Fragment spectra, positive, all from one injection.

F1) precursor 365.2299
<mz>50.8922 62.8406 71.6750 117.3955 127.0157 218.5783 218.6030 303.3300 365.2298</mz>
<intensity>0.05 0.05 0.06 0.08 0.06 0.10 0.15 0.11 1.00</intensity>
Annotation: Best ion formula, uncertain: C19H34NaO5+. This ion alone may not settle the call. Retention time: 9.9 min.

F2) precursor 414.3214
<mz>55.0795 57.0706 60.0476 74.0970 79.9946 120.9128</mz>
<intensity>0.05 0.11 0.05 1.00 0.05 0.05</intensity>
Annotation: Best ion formula, uncertain: C23H44NO5+. Retention time: 10.2 min.
Fragment ions: 74.0970 C4H12N+; 57.0706 C4H9+

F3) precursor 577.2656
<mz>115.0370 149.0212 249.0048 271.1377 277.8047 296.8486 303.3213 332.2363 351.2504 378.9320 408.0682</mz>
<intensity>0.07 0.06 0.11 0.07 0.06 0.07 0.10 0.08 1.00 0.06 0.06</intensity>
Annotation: Best ion formula, uncertain: C25H46NaO11S+. Retention time: 10.2 min.

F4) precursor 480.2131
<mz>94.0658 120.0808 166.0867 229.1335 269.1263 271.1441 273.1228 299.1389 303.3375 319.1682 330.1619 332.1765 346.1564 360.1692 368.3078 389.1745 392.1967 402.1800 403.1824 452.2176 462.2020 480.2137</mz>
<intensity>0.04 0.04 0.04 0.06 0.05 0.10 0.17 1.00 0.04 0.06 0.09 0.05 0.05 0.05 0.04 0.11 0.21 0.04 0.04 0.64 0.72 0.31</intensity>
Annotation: C26H30N3O6+; most likely C26H29N3O6 as [M+H]+. No structure assigned. Retention time: 10.4 min.

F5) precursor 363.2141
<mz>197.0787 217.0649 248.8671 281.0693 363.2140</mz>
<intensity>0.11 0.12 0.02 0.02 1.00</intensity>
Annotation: Best ion formula, uncertain: C19H32NaO5+. This ion alone may not settle the call. Retention time: 10.9 min.

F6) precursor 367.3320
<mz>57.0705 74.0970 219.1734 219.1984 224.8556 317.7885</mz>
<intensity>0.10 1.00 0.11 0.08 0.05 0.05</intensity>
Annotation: Best ion formula, uncertain: C22H43N2O2+. This scan alone may not settle the call. Retention time: 11.2 min.
Fragment ions: 74.0970 C4H12N+; 57.0705 C4H9+

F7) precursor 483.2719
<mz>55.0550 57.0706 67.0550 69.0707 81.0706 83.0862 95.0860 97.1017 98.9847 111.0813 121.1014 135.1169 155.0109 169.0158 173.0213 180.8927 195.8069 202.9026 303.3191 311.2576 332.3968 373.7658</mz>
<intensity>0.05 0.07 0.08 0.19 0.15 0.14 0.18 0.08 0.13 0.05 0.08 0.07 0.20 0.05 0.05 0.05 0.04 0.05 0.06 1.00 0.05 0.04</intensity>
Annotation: The ion is C22H44O9P+. Retention time: 11.3 min.

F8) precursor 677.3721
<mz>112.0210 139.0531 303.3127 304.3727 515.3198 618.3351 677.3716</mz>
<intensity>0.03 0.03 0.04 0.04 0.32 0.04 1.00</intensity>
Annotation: Best ion formula, uncertain: C31H58NaO14+. Retention time: 11.3 min.
Fragment ions: 677.3716 C31H58NaO14+ precursor; 515.3198 C25H48NaO9+ (C6H10O5 lost)

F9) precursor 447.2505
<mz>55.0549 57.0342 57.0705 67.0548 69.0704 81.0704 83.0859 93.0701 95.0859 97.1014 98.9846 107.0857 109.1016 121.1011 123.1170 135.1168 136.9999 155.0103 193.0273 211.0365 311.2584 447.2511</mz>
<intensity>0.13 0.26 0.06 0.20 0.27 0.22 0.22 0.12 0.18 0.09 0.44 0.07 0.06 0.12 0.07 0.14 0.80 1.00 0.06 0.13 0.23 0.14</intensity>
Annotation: Fragments with one fitting formula: 135.1168 C10H15+, 123.1170 C9H15+, 109.1016 C8H13+, 107.0857 C8H11+, 97.1014 C7H13+, 95.0859 C7H11+, 93.0701 C7H9+, 83.0859 C6H11+, 81.0704 C6H9+, 69.0704 C5H9+, 67.0548 C5H7+, 57.0705 C4H9+. Retention time: 11.4 min.

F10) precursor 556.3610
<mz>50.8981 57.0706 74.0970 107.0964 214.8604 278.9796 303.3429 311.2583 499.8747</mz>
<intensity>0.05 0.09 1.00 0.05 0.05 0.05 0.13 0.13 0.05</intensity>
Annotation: Ranked ion formulas (unconfirmed): C26H55NO9P+ (score 0.43, explains 44%). Fragments with one fitting formula: 74.0970 C4H12N+. Retention time: 11.4 min.

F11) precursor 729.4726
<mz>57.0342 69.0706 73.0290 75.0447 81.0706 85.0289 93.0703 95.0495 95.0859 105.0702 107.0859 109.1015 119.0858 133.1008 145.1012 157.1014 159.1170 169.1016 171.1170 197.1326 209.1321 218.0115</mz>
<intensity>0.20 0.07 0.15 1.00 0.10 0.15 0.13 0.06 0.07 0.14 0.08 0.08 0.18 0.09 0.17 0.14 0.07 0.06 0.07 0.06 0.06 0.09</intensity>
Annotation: Best ion formula, uncertain: C46H65O7+. Retention time: 11.7 min.
Fragment ions: 197.1326 C15H17+; 171.1170 C13H15+; 169.1016 C13H13+; 159.1170 C12H15+; 157.1014 C12H13+; 145.1012 C11H13+; 133.1008 C10H13+; 119.0858 C9H11+; 109.1015 C8H13+; 107.0859 C8H11+; 105.0702 C8H9+; 95.0859 C7H11+; 95.0495 C6H7O+; 93.0703 C7H9+; 85.0289 C4H5O2+; 81.0706 C6H9+; 75.0447 C3H7O2+; 73.0290 C3H5O2+; 69.0706 C5H9+; 57.0342 C3H5O+

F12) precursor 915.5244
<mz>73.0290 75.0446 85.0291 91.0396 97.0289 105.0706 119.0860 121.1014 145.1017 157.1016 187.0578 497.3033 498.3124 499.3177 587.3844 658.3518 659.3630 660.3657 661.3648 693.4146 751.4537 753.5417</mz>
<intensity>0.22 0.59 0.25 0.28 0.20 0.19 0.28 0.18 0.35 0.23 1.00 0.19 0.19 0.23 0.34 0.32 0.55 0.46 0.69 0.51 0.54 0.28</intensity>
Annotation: Fragments with one fitting formula: 157.1016 C12H13+, 145.1017 C11H13+, 121.1014 C9H13+, 119.0860 C9H11+, 105.0706 C8H9+, 97.0289 C5H5O2+, 91.0396 C3H7O3+, 85.0291 C4H5O2+, 75.0446 C3H7O2+, 73.0290 C3H5O2+. Retention time: 11.7 min.

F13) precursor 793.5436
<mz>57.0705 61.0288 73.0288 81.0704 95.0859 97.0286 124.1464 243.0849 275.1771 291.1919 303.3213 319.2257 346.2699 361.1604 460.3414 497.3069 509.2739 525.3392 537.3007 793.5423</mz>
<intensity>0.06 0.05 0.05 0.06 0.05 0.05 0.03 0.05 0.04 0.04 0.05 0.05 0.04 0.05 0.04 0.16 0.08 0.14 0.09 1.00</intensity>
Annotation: Fragments with one fitting formula: 97.0286 C5H5O2+, 95.0859 C7H11+, 81.0704 C6H9+, 73.0288 C3H5O2+, 61.0288 C2H5O2+, 57.0705 C4H9+. Retention time: 11.9 min.

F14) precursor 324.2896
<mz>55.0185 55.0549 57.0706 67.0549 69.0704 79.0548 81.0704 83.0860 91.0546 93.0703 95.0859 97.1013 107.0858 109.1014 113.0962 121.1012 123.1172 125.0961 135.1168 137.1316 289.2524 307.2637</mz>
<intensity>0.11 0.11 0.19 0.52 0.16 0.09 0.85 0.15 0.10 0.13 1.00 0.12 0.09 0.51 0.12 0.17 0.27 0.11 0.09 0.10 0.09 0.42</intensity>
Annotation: C20H38NO2+; most likely C20H34O2 as [M+NH4]+. No structure assigned. Retention time: 11.9 min.
Fragment ions: 307.2637 C20H35O2+ (NH3 lost); 135.1168 C10H15+ (C10H23NO2 lost); 125.0961 C8H13O+ (C12H25NO lost); 123.1172 C9H15+; 121.1012 C9H13+; 113.0962 C7H13O+; 109.1014 C8H13+; 107.0858 C8H11+; 97.1013 C7H13+; 95.0859 C7H11+; 93.0703 C7H9+; 91.0546 C7H7+; 83.0860 C6H11+; 81.0704 C6H9+; 79.0548 C6H7+; 69.0704 C5H9+; 67.0549 C5H7+; 57.0706 C4H9+; 55.0549 C4H7+; 55.0185 C3H3O+

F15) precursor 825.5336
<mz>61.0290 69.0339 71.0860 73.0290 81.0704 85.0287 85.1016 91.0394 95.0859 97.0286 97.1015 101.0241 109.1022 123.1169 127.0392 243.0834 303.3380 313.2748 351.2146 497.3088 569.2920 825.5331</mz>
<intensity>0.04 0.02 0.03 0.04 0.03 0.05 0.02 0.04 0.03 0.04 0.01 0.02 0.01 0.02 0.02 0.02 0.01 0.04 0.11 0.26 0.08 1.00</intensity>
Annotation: Fragments with one fitting formula: 127.0392 C6H7O3+, 123.1169 C9H15+, 101.0241 C4H5O3+, 97.1015 C7H13+, 97.0286 C5H5O2+, 95.0859 C7H11+, 91.0394 C3H7O3+, 85.1016 C6H13+, 85.0287 C4H5O2+, 81.0704 C6H9+, 73.0290 C3H5O2+, 71.0860 C5H11+, 69.0339 C4H5O+, 61.0290 C2H5O2+. Retention time: 12.4 min.

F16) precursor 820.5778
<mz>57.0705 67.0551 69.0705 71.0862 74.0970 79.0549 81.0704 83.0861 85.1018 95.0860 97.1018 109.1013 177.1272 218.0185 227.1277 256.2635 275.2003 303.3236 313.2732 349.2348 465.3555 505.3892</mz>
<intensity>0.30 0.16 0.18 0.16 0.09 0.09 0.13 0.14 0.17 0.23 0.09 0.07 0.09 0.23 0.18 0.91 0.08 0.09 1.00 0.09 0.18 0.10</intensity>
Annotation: Fragments with one fitting formula: 109.1013 C8H13+, 97.1018 C7H13+, 95.0860 C7H11+, 85.1018 C6H13+, 83.0861 C6H11+, 81.0704 C6H9+, 79.0549 C6H7+, 74.0970 C4H12N+, 71.0862 C5H11+, 69.0705 C5H9+, 57.0705 C4H9+. Retention time: 12.4 min.

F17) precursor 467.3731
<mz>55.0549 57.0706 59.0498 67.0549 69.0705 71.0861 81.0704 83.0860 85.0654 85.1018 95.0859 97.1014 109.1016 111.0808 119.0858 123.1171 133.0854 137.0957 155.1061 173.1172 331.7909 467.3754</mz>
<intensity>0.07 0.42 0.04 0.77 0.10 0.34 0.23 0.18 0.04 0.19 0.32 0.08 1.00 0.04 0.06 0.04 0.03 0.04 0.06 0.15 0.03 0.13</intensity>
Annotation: Best ion formula, uncertain: C28H51O5+. Retention time: 12.5 min.
Fragment ions: 467.3754 C28H51O5+ precursor; 173.1172 C9H17O3+; 137.0957 C9H13O+; 123.1171 C9H15+; 119.0858 C9H11+; 109.1016 C8H13+; 97.1014 C7H13+; 95.0859 C7H11+; 85.1018 C6H13+; 85.0654 C5H9O+; 83.0860 C6H11+; 81.0704 C6H9+; 71.0861 C5H11+; 69.0705 C5H9+; 67.0549 C5H7+; 59.0498 C3H7O+; 57.0706 C4H9+; 55.0549 C4H7+

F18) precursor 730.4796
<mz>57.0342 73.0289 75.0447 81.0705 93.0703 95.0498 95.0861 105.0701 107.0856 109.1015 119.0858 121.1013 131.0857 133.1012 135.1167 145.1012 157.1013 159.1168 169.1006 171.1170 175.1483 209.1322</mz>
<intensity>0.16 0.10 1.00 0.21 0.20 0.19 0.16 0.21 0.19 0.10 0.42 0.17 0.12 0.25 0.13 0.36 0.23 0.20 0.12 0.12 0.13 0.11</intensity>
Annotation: Fragments with one fitting formula: 171.1170 C13H15+, 157.1013 C12H13+, 145.1012 C11H13+, 133.1012 C10H13+, 131.0857 C10H11+, 121.1013 C9H13+, 119.0858 C9H11+, 109.1015 C8H13+, 107.0856 C8H11+, 105.0701 C8H9+, 95.0861 C7H11+, 95.0498 C6H7O+, 93.0703 C7H9+, 81.0705 C6H9+, 75.0447 C3H7O2+, 73.0289 C3H5O2+. Retention time: 12.5 min.

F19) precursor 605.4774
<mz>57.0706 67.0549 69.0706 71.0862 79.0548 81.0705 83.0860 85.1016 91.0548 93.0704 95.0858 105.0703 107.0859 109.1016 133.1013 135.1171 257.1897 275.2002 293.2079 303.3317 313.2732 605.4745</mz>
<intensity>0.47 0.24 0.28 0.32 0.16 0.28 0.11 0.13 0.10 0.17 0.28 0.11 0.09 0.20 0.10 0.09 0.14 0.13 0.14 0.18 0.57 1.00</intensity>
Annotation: Fragments with one fitting formula: 135.1171 C10H15+, 133.1013 C10H13+, 109.1016 C8H13+, 107.0859 C8H11+, 105.0703 C8H9+, 95.0858 C7H11+, 93.0704 C7H9+, 91.0548 C7H7+, 85.1016 C6H13+, 83.0860 C6H11+, 81.0705 C6H9+, 79.0548 C6H7+, 71.0862 C5H11+, 69.0706 C5H9+, 67.0549 C5H7+. Commonly read as 91.0548 (benzyl or tropylium), though other structures fit. Retention time: 12.5 min.

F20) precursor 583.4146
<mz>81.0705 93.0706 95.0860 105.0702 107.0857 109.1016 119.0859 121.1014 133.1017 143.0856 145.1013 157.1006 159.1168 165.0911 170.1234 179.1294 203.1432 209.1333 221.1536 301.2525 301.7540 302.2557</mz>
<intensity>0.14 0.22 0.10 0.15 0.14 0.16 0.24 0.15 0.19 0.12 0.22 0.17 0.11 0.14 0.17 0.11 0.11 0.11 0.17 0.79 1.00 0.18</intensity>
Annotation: Best ion formula, uncertain: C40H55O3+. Retention time: 12.6 min.

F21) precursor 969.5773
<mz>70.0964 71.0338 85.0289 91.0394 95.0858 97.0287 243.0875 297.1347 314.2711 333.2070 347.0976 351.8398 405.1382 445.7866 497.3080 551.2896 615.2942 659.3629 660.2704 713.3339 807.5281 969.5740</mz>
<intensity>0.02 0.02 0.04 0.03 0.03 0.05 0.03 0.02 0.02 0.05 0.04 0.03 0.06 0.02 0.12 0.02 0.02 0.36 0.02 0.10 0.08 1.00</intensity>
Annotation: Best ion formula, uncertain: C49H86NaO17+. Retention time: 12.6 min.
Fragment ions: 969.5740 C49H86NaO17+ precursor; 807.5281 C45H75O12+ (C4H11NaO5 lost); 659.3629 C31H56NaO13+; 497.3080 C34H41O3+; 405.1382 C15H26NaO11+; 347.0976 C14H19O10+; 333.2070 C20H29O4+; 297.1347 C15H21O6+; 243.0875 C11H15O6+; 97.0287 C5H5O2+; 95.0858 C7H11+; 91.0394 C3H7O3+; 85.0289 C4H5O2+

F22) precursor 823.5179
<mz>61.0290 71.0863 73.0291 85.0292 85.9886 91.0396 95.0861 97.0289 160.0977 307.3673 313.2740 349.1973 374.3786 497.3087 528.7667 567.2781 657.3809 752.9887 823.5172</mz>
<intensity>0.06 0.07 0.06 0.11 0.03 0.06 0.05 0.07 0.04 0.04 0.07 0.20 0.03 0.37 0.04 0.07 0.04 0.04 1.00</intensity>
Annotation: Fragments with one fitting formula: 160.0977 C7H14NO3+, 97.0289 C5H5O2+, 95.0861 C7H11+, 91.0396 C3H7O3+, 73.0291 C3H5O2+, 61.0290 C2H5O2+. Retention time: 12.7 min.

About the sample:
Sample origin: Synechococcus sp. PCC 7502
Mass spectrometer: Q Exactive HF
Method: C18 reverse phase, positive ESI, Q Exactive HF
Material: cell pellet
Extract: methanol-water (4:1)
Data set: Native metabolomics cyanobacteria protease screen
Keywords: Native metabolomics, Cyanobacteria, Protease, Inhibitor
